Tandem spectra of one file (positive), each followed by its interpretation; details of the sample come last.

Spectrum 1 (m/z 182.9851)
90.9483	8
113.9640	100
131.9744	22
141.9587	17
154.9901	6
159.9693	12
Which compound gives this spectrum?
Reads as inorganic or metal-containing ion. tR 641 s.

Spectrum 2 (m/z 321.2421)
81.0708	21 (C6H9+)
93.0708	23 (C7H9+)
95.0864	27 (C7H11+)
105.0708	23 (C8H9+)
107.0859	34 (C8H11+)
109.1020	15 (C8H13+)
119.0861	19 (C9H11+)
121.1015	34 (C9H13+)
123.1178	21 (C9H15+ loss of C11H18O3)
135.1170	21 (C10H15+ loss of C10H18O3)
137.0964	15 (C9H13O+ loss of C11H20O2)
139.1118	37 (C9H15O+ loss of C11H18O2)
145.1019	16 (C11H13+ loss of C9H20O3)
147.1174	15 (C11H15+ loss of C9H18O3)
149.1327	17 (C11H17+ loss of C9H16O3)
175.1492	16 (C13H19+ loss of C7H14O3)
184.8891	100
187.1493	19 (C14H19+ loss of C6H14O3)
267.2120	20 (C20H27+ loss of 3 H2O)
285.2216	30 (C20H29O+ loss of 2 H2O)
303.2318	38 (C20H31O2+ loss of H2O)
321.2428	62 (precursor)
What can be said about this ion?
Ion C20H33O3+, likely [M+H]+ of C20H32O3; structure open. tR 648 s.
Chance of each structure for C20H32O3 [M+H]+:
- CC1=C(CCC(C)CC(=O)O)C2(C)CCCC(C)(C)C2C(=O)C1, p=0.09
- CC1=CCC(C(C)C)C2C1C1CC3(C)OC(C)(CCC3O)C2O1, p=0.06
- none of these, p=0.85

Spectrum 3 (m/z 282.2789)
81.0704	25 (C6H9+)
83.0862	37 (C6H11+ loss of C12H25NO)
85.1016	10 (C6H13+ loss of C12H23NO)
86.0607	10 (C4H8NO+ loss of C14H28)
93.0702	10 (C7H9+ loss of C11H27NO)
95.0860	29 (C7H11+ loss of C11H25NO)
97.1017	43 (C7H13+ loss of C11H23NO)
100.0762	18 (C5H10NO+ loss of C13H26)
107.0860	14 (C8H11+ loss of C10H25NO)
109.1016	18 (C8H13+ loss of C10H23NO)
111.0810	14 (C7H11O+ loss of C11H25N)
111.1171	18 (C8H15+ loss of C10H21NO)
114.0920	14 (C6H12NO+ loss of C12H24)
121.1019	25 (C9H13+ loss of C9H23NO)
125.0965	10 (C8H13O+ loss of C10H23N)
128.1075	8 (C7H14NO+ loss of C11H22)
135.1172	20 (C10H15+ loss of C8H21NO)
149.1325	17 (C11H17+ loss of C7H19NO)
247.2415	38
265.2529	28 (C18H33O+ loss of NH3)
267.1736	9
282.2787	100 (precursor)
What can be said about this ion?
A weak lead: FA 18:1 amide, C18H35NO, [M+H]+. tR 649 s.

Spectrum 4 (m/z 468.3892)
80.9485	6
85.1017	14 (C6H13+)
89.0603	100
97.1016	5 (C7H13+)
133.0860	47
177.1122	15
283.1753	14 (C12H27O7+ loss of C12H27N)
301.0586	4
302.0615	7
342.7606	4
364.1884	4
451.3625	15
Which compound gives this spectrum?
Ion C24H54NO7+, likely [M+NH4]+ of C24H50O7; structure open. Likely class: Organooxygen compounds. tR 652 s.
Chance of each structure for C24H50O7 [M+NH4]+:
- Hexaethylene glycol monododecyl ether, CCCCCCCCCCCCOCCOCCOCCOCCOCCOCCO, p=0.38
- CCCCCCCCCCC(C)OCCOCCOCCOCCOCCOCCO (in silico), p=0.05
- none of these, p=0.57

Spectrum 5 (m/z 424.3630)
85.1018	16 (C6H13+)
89.0602	100
97.1018	4 (C7H13+)
133.0860	58
151.0974	7 (C6H15O4+)
177.1134	7
239.1492	23 (C10H23O6+ loss of C12H27N)
257.2489	5
407.3357	22
What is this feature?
[M+NH4]+ of C22H46O6; probably Laureth-5, CCCCCCCCCCCCOCCOCCOCCOCCOCCO or a near isomer. Likely class: Organooxygen compounds. tR 652 s.
Chance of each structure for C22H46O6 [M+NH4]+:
- Laureth-5, CCCCCCCCCCCCOCCOCCOCCOCCOCCO, p=0.81
- none of these, p=0.19

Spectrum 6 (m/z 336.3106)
85.1017	13 (C6H13+)
89.0602	100
107.0708	5 (C4H11O3+)
133.0860	30
151.0965	67 (C6H15O4+ loss of C12H27N)
319.2843	19 (C18H39O4+ loss of NH3)
Best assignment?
[M+NH4]+ of C18H38O4; probably Triethylene Glycol Monododecyl Ether, CCCCCCCCCCCCOCCOCCOCCO or a near isomer. Likely class: Organooxygen compounds. tR 654 s.
Chance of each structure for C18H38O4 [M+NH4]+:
- Triethylene Glycol Monododecyl Ether, CCCCCCCCCCCCOCCOCCOCCO, p=0.72
- 2-[2-[2-(10-methylundecoxy)ethoxy]ethoxy]ethanol, CC(C)CCCCCCCCCOCCOCCOCCO, p=0.06
- 2-[2-[2-(3-methylundecoxy)ethoxy]ethoxy]ethanol, CCCCCCCCC(C)CCOCCOCCOCCO, p=0.05
- 2-[2-[2-(9-methylundecoxy)ethoxy]ethoxy]ethanol, CCC(C)CCCCCCCCOCCOCCOCCO, p=0.04
- 2-[2-[2-(5-methylundecoxy)ethoxy]ethoxy]ethanol, CCCCCCC(C)CCCCOCCOCCOCCO, p=0.03
- none of these, p=0.10

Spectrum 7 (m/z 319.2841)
75.9999	5
80.9486	12
82.9455	11
85.1018	17 (C6H13+)
89.0603	100
91.9504	9
95.0861	9 (C7H11+)
101.9375	5
107.0704	7 (C4H11O3+)
121.1017	9 (C9H13+ loss of C9H26O4)
133.0862	25
151.0965	32 (C6H15O4+ loss of C12H24)
236.7667	7
298.1318	7
301.2154	8
312.3819	6
Best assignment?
[M+H]+ of C18H38O4; probably Triethylene Glycol Monododecyl Ether, CCCCCCCCCCCCOCCOCCOCCO or a near isomer. Likely class: Organooxygen compounds. tR 654 s.
Chance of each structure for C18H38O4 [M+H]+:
- Triethylene Glycol Monododecyl Ether, CCCCCCCCCCCCOCCOCCOCCO, p=0.77
- none of these, p=0.23

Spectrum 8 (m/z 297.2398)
81.0706	5 (C6H9+)
83.0861	3 (C6H11+)
93.0704	2 (C7H9+)
95.0859	10 (C7H11+)
97.1016	4 (C7H13+)
107.0863	2 (C8H11+ loss of C8H23NaO3)
109.1014	7 (C8H13+ loss of C8H21NaO3)
111.1173	2 (C8H15+ loss of C8H19NaO3)
113.0969	2 (C7H13O+ loss of C9H21NaO2)
121.1019	2 (C9H13+ loss of C7H21NaO3)
123.1173	5 (C9H15+ loss of C7H19NaO3)
135.1174	2 (C10H15+ loss of C6H19NaO3)
137.1326	3 (C10H17+ loss of C6H17NaO3)
149.1326	2 (C11H17+ loss of C5H17NaO3)
151.1483	4 (C11H19+ loss of C5H15NaO3)
163.1480	2 (C12H19+ loss of C4H15NaO3)
177.1638	2 (C13H21+ loss of C3H13NaO3)
256.2628	2
279.2327	2
281.0501	3
283.0304	2
297.2404	100 (precursor)
Annotation?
Tentatively 2-(2-dodecoxyethoxy)ethanol, CCCCCCCCCCCCOCCOCCO or a related isomer (C16H34O3, [M+Na]+). Another ion of the same compound would help confirm this. tR 654 s.

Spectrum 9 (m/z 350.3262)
85.1018	25 (C6H13+)
89.0603	87
107.0704	6 (C4H11O3+)
133.0862	23
151.0966	100 (C6H15O4+ loss of C13H29N)
304.2614	6
333.2994	7
What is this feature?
Tentatively 2-[2-(2-tridecoxyethoxy)ethoxy]ethanol, CCCCCCCCCCCCCOCCOCCOCCO or a related isomer (C19H40O4, [M+NH4]+). Likely class: Organooxygen compounds. tR 658 s.
Chance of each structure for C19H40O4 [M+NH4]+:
- 2-[2-(2-tridecoxyethoxy)ethoxy]ethanol, CCCCCCCCCCCCCOCCOCCOCCO, p=0.57
- none of these, p=0.43

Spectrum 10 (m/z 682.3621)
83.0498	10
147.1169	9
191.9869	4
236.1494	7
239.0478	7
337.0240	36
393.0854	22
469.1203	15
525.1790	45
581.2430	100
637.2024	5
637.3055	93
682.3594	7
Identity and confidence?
Neutral losses: C2H7N to 637.3055. Low-mass fragments fit 147.1169 C11H15+, 83.0498 C5H7O+. Candidate ion formulas, none certain: C35H56NO10S+ (score 0.18, explains 77%). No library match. tR 661 s.

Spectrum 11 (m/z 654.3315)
83.0497	8 (C5H7O+)
147.1169	6 (C11H15+)
239.0473	5 (C11H12O4P+)
337.0237	34 (C11H15O8P2+)
393.0864	21 (C15H23O8P2+)
469.1187	9 (C21H27O8P2+ loss of C12H27N)
525.1802	43 (C25H35O8P2+ loss of C8H19N)
581.2430	100 (C29H43O8P2+ loss of C4H11N)
637.3048	74
What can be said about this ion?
Tentatively CC(C)(C)c1ccc(OP2(=O)OCC3(CO2)COP(=O)(Oc2ccc(C(C)(C)C)cc2C(C)(C)C)OC3)c(C(C)(C)C)c1 (C33H50O8P2, [M+NH4]+). Likely class: Organic phosphoric acids and derivatives. tR 662 s.
Chance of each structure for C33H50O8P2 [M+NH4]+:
- CC(C)(C)c1ccc(OP2(=O)OCC3(CO2)COP(=O)(Oc2ccc(C(C)(C)C)cc2C(C)(C)C)OC3)c(C(C)(C)C)c1, p=0.66
- none of these, p=0.34

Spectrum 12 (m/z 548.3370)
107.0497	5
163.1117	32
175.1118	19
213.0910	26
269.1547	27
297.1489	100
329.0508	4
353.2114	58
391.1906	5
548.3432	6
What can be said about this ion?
Candidate ion formulas, none certain: C34H46NO5+ (score 0.84, explains 88%). Assuming C34H46NO5+: main product ions: 391.1906 C25H27O4+, 353.2114 C23H29O3+, 297.1489 C19H21O3+, 269.1547 C18H21O2+, 213.0910 C14H13O2+, 175.1118 C12H15O+, 163.1117 C11H15O+, 107.0497 C7H7O+. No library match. tR 663 s.

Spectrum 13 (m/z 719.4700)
81.0702	3 (C6H9+)
85.1016	3 (C6H13+)
91.9478	5
91.9529	2
109.1016	9 (C8H13+)
195.0993	5 (C9H16NaO3+)
211.0938	3 (C9H16NaO4+)
327.0777	18
405.2230	8
421.2229	5 (C23H33O7+)
448.7390	2
453.2172	4
467.2402	3
531.3652	8 (C30H52NaO6+ loss of C9H16O4)
547.3606	17 (C30H52NaO7+ loss of C9H16O3)
593.3745	4
719.4690	100 (precursor)
Annotation?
The ion is C39H68NaO10+. Another ion of the same compound would help confirm this. tR 665 s.

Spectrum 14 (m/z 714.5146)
81.0705	29 (C6H9+)
83.0862	10 (C6H11+)
93.0705	7 (C7H9+)
95.0860	31 (C7H11+)
97.1018	12 (C7H13+)
107.0861	9 (C8H11+)
109.1016	100 (C8H13+)
119.0861	11 (C9H11+)
125.0966	9 (C8H13O+)
155.1066	19 (C9H15O2+)
173.1178	27 (C9H17O3+)
227.1272	22
229.1436	32 (C12H21O4+)
261.2221	11 (C18H29O+)
279.2330	19 (C18H31O2+)
353.2699	8 (C21H37O4+)
383.2431	80 (C21H35O6+)
399.2391	18 (C21H35O7+)
491.3716	8
507.3681	58 (C30H51O6+)
525.3791	60 (C30H53O7+ loss of C9H19NO3)
679.4750	8
Which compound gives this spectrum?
Ion formula probably C39H72NO10+. tR 665 s.

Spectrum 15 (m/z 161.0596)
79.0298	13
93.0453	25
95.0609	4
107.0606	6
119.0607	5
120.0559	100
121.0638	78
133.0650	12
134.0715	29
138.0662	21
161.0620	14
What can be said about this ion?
The ion is C10H9O2+. tR 665 s.

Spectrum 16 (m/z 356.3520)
81.0704	23 (C6H9+)
83.0861	42 (C6H11+)
85.1017	11 (C6H13+)
95.0860	25 (C7H11+)
97.0651	10 (C6H9O+)
97.1017	33 (C7H13+)
100.0760	10 (C5H10NO+)
107.0861	10 (C8H11+)
109.1016	18 (C8H13+)
111.0809	12 (C7H11O+)
111.1171	17 (C8H15+)
114.0917	14 (C6H12NO+)
121.1014	16 (C9H13+)
123.1170	9 (C9H15+)
135.1171	22 (C10H15+)
149.1328	12 (C11H17+)
163.1481	10 (C12H19+ loss of C10H27NO2)
303.3047	28 (C22H39+ loss of 2 H2O + NH3)
310.3100	16
312.2402	9
321.3149	35
338.3416	100 (C22H44NO+ loss of H2O)
Best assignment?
Ion C22H46NO2+, likely [M+H]+ of C22H45NO2; structure open. Likely class: Fatty Acyls. tR 670 s.

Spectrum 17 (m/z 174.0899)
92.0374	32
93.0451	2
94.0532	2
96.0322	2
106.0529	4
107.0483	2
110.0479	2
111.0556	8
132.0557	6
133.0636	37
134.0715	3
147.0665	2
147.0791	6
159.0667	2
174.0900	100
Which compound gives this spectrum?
Neutral losses: HCN to 147.0791. Low-mass fragments fit 147.0665 C7H7N4+, 134.0715 C7H8N3+, 132.0557 C7H6N3+. Formula: undetermined. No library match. tR 672 s.

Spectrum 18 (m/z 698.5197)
81.0705	18 (C6H9+)
83.0861	6 (C6H11+)
91.0547	6 (C7H7+)
93.0702	6 (C7H9+)
95.0860	20 (C7H11+)
107.0857	5 (C8H11+)
109.1015	94 (C8H13+)
111.0807	4 (C7H11O+)
119.0858	9 (C9H11+)
137.0962	6 (C9H13O+)
155.1066	20 (C9H15O2+)
173.1172	23 (C9H17O3+)
229.1435	11 (C12H21O4+)
245.2266	5 (C18H29+)
263.2371	8 (C18H31O+)
383.2426	100 (C21H35O6+)
491.3730	96 (C30H51O5+)
Annotation?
Ion formula probably C39H72NO9+. tR 677 s.

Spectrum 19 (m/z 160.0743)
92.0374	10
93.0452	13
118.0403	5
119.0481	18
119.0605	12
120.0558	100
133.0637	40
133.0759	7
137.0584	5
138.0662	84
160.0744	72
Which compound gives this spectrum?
Neutral losses: HCN to 133.0637. Low-mass fragments fit 120.0558 C6H6N3+, 119.0605 C7H7N2+, 93.0452 C5H5N2+. Formula: undetermined. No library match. tR 679 s.

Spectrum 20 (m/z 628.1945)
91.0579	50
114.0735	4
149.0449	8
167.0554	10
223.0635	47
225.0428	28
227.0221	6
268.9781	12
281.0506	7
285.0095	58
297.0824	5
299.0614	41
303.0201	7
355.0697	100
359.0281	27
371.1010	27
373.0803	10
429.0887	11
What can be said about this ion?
Reads as siloxane background ion. tR 689 s.

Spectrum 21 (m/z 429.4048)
81.0705	6 (C6H9+)
83.0861	9 (C6H11+)
95.0860	8 (C7H11+)
97.1017	12 (C7H13+)
109.1015	6 (C8H13+)
111.1171	6 (C8H15+)
121.1013	5 (C9H13+)
135.1169	7 (C10H15+)
149.1324	5 (C11H17+)
303.3044	11 (C22H39+ loss of C3H14N2O3)
321.3151	19 (C22H41O+ loss of C3H12N2O2)
338.3416	100 (C22H44NO+ loss of C3H9NO2)
What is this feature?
Ion formula probably C25H53N2O3+. tR 689 s.

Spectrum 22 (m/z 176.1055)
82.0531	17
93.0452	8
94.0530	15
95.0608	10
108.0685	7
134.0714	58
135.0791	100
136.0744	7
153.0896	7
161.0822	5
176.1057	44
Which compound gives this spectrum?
Low-mass fragments fit 134.0714 C7H8N3+. Formula: undetermined. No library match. tR 691 s.

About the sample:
Mass spectrometer: Q Exactive
Preparation in this study: Seawater spiked with xenobiotics, stored at pH 2 or pH 7 for 20 h, solid phase extraction on PPL resin, LC-MS on Q Exactive.
Study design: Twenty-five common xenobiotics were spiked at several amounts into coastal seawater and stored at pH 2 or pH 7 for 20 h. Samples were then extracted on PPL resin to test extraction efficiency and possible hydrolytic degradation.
Sample metadata: run type: standard; material: 25 xenobiotic standards
Dataset: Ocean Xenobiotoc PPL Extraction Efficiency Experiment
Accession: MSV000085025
